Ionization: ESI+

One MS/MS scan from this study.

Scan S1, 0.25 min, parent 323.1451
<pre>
143.019 [1000] <C2H7O7+>
203.041 [701]
85.029 [543] <C4H5O2+>
161.030 [343]
173.030 [324] <C3H9O8+>
142.948 [321]
323.145 [253] <precursor>
84.081 [228] <C5H10N+>
155.019 [214] <C3H7O7+>
97.029 [208] <C5H5O2+>
127.039 [195] <C6H7O3+>
162.076 [188] <C6H12NO4+>
145.050 [185] <C6H9O4+>
305.135 [176] <C12H21N2O7+ (H2O lost)>
144.066 [168] <C6H10NO3+>
203.103 [134] <C8H15N2O4+>
265.023 [130]
233.050 [129]
</pre>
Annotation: Ion formula probably C12H23N2O8+. Confidence 0.87.
